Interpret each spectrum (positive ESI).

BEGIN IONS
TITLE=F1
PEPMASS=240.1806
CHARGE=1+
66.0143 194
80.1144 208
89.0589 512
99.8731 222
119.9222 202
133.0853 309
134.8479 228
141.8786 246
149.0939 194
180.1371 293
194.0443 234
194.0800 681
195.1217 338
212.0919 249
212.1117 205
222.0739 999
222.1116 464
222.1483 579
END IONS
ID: Best ion formula, uncertain: C10H26NO5+. This scan alone may not settle the call. Observed at 77 s.

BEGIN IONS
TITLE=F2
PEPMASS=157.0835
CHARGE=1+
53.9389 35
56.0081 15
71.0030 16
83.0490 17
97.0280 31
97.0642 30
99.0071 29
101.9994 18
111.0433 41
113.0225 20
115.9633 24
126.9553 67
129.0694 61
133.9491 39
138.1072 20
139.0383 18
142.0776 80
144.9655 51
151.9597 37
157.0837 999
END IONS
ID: Fragments with one fitting formula: 113.0225 C5H5O3+, 99.0071 C4H3O3+, 97.0642 C6H9O+, 97.0280 C5H5O2+, 83.0490 C5H7O+. Observed at 91 s.

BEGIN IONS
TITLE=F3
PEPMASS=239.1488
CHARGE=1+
89.0594 999 C4H9O2+ (C6H14O4 lost)
107.0697 77 C4H11O3+ (C6H12O3 lost)
133.0858 355 C6H13O3+ (C4H10O3 lost)
END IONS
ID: Likely pentaethylene glycol, OCCOCCOCCOCCOCCO (C10H22O6, [M+H]+). Likely class: Organooxygen compounds. Observed at 114 s.
Chance of each structure for C10H22O6 [M+H]+: pentaethylene glycol, OCCOCCOCCOCCOCCO 0.87; not listed 0.13

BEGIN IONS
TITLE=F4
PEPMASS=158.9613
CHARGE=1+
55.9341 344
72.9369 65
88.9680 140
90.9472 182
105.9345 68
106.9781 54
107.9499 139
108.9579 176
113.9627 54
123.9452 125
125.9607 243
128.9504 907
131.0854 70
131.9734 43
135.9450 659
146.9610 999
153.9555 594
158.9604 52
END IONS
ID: Reads as inorganic or metal-containing ion. Observed at 126 s.

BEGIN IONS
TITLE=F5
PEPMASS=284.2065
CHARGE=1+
89.0594 999 C4H9O2+ (C8H21NO4 lost)
107.0694 92 C4H11O3+ (C8H19NO3 lost)
133.0857 959 C6H13O3+ (C6H17NO3 lost)
151.0956 86 C6H15O4+ (C6H15NO2 lost)
177.1115 90
195.1213 70 C8H19O5+ (C4H11NO lost)
239.1484 404 C10H23O6+ (C2H7N lost)
END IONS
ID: Tentatively 3,6,9,12,15-Pentaoxaheptadecan-1-ol, CCOCCOCCOCCOCCOCCO (C12H26O6, [M+NH4]+). Observed at 132 s.
Chance of each structure for C12H26O6 [M+NH4]+: 3,6,9,12,15-Pentaoxaheptadecan-1-ol, CCOCCOCCOCCOCCOCCO 0.54; not listed 0.46

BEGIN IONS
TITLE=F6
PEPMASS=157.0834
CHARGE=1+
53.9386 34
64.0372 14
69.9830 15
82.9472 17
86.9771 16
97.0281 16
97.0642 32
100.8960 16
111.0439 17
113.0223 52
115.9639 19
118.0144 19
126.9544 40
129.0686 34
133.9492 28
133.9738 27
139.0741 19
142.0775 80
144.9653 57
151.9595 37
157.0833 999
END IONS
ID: Fragments with one fitting formula: 111.0439 C6H7O2+, 97.0642 C6H9O+, 97.0281 C5H5O2+. Observed at 140 s.

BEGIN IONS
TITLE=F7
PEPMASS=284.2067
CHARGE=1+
89.0594 999 C4H9O2+ (C8H21NO4 lost)
107.0701 84 C4H11O3+ (C8H19NO3 lost)
133.0857 946 C6H13O3+ (C6H17NO3 lost)
151.0961 119 C6H15O4+ (C6H15NO2 lost)
177.1118 124
195.1222 83 C8H19O5+ (C4H11NO lost)
239.1488 394 C10H23O6+ (C2H7N lost)
END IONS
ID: Tentatively 3,6,9,12,15-Pentaoxaheptadecan-1-ol, CCOCCOCCOCCOCCOCCO (C12H26O6, [M+NH4]+). Observed at 168 s.
Chance of each structure for C12H26O6 [M+NH4]+: 3,6,9,12,15-Pentaoxaheptadecan-1-ol, CCOCCOCCOCCOCCOCCO 0.54; not listed 0.46

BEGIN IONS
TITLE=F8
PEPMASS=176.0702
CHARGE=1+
130.0284 288
133.0284 55 C8H5O2+ (C2H5N lost)
148.0390 654 C8H6NO2+ (C2H4 lost)
176.0712 999 C10H10NO2+ (precursor)
END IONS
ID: Tentatively 2-ethylisoindole-1,3-dione, CCN1C(=O)c2ccccc2C1=O (C10H9NO2, [M+H]+). Observed at 209 s.
Chance of each structure for C10H9NO2 [M+H]+: 2-ethylisoindole-1,3-dione, CCN1C(=O)c2ccccc2C1=O 0.57; not listed 0.43

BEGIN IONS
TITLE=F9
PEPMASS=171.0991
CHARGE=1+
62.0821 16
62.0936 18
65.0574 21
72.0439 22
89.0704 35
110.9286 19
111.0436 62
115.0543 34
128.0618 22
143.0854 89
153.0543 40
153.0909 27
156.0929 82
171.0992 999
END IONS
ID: Fragments with one fitting formula: 111.0436 C6H7O2+. Observed at 223 s.

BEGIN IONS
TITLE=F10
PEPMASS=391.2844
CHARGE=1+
60.0725 46
123.1244 41
149.0231 999 C8H5O3+
158.8523 40
281.1183 41
343.7506 41
350.3649 42
352.7083 41
373.1377 120
END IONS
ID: Best ion formula, uncertain: C24H39O4+. Likely class: Benzene and substituted derivatives. Observed at 228 s.

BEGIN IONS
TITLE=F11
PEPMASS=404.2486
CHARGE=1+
87.0438 999 C4H7O2+
89.0594 213 C4H9O2+
110.0713 87
113.0593 136 C6H9O2+
123.0789 151
124.0870 238
131.0701 135 C6H11O3+
133.0858 117 C6H13O3+
149.0825 74
167.0919 47 C6H15O5+
404.2503 82 C16H38NO10+ (precursor)
END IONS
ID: Best ion formula, uncertain: C16H38NO10+. This ion alone may not settle the call. Observed at 281 s.

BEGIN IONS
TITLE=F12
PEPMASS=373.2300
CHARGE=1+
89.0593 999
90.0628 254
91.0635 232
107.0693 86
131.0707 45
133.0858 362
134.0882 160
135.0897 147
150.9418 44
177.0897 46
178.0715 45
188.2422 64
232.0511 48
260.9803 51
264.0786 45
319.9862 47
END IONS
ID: Fragments with one fitting formula: 133.0858 C6H13O3+, 89.0593 C4H9O2+. Observed at 292 s.

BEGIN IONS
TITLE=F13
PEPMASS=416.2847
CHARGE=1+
87.0438 43 C4H7O2+
89.0594 999 C4H9O2+
107.0700 64 C4H11O3+
133.0857 788 C6H13O3+
134.0890 50
177.1119 106 C8H17O4+
END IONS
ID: Ion C18H42NO9+, likely [M+NH4]+ of C18H38O9; structure open. Observed at 295 s.
Chance of each structure for C18H38O9 [M+NH4]+: 3,6,9,12,15,18,21,24-octaoxahexacosan-1-ol, CCOCCOCCOCCOCCOCCOCCOCCOCCO 0.41; not listed 0.59

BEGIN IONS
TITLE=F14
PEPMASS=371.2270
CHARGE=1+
87.0435 41 C4H7O2+
89.0593 999 C4H9O2+
107.0700 54 C4H11O3+
133.0856 469 C6H13O3+
371.2313 53
END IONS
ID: Likely Octaethylene glycol, OCCOCCOCCOCCOCCOCCOCCOCCO (C16H34O9, [M+H]+). Likely class: Organooxygen compounds. Observed at 312 s.
Chance of each structure for C16H34O9 [M+H]+: Octaethylene glycol, OCCOCCOCCOCCOCCOCCOCCOCCO 0.78; not listed 0.22

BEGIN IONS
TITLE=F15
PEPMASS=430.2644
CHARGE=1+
87.0438 454 C4H7O2+
89.0594 555 C4H9O2+
103.0387 999 C4H7O3+
107.0696 41 C4H11O3+
123.0786 42
131.0699 184 C6H11O3+
133.0858 559 C6H13O3+
147.0647 117 C6H11O4+
163.0959 45 C7H15O4+
175.0953 75 C8H15O4+
177.1119 40 C8H17O4+
END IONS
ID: Tentatively CCOC(=O)COCCOCCOCCOCCOCCOCCOCCO (C18H36O10, [M+NH4]+). Likely class: Carboxylic acids and derivatives. Observed at 317 s.
Chance of each structure for C18H36O10 [M+NH4]+: CCOC(=O)COCCOCCOCCOCCOCCOCCOCCO 0.69; COC(=O)CCOCCOCCOCCOCCOCCOCCOCCO 0.05; not listed 0.26

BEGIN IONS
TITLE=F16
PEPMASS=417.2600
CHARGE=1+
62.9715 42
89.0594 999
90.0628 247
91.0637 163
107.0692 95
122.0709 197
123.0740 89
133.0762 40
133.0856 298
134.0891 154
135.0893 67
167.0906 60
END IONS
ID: Fragments with one fitting formula: 133.0856 C6H13O3+, 122.0709 C6H8N3+, 89.0594 C4H9O2+. Observed at 326 s.

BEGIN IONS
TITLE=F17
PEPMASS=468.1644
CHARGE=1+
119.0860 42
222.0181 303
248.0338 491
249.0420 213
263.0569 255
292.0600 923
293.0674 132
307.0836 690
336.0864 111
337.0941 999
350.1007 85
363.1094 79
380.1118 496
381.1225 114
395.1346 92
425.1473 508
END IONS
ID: Ranked ion formulas (unconfirmed): C25H26NO8+, score 0.84. Under C25H26NO8+: fragment formulas: 380.1118 C21H18NO6+, 350.1007 C20H16NO5+, 336.0864 C19H14NO5+, 292.0600 C17H10NO4+, 119.0860 C9H11+. Observed at 334 s.

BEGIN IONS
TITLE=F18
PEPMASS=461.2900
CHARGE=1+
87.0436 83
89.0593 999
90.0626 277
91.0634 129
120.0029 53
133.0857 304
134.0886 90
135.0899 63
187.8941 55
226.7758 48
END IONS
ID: Fragments with one fitting formula: 133.0857 C6H13O3+, 89.0593 C4H9O2+, 87.0436 C4H7O2+. Observed at 358 s.

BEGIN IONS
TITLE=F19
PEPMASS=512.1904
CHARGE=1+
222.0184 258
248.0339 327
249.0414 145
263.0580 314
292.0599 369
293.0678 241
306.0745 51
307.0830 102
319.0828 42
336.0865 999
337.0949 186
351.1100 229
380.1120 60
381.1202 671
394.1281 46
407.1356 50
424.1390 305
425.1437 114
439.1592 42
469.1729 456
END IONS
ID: Reads as iron adduct ion (FeC18H38N3O10+). Observed at 363 s.

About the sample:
Source given for the study: environmental samples
Instrument: Q Exactive
Study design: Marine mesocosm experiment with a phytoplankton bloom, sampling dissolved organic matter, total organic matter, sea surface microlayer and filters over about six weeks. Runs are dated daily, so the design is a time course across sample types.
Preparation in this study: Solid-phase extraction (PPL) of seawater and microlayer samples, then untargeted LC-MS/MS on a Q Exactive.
Run details: extract: solid-phase extraction (PPL); material: sea surface microlayer; setting: seaspray mesocosm
Title: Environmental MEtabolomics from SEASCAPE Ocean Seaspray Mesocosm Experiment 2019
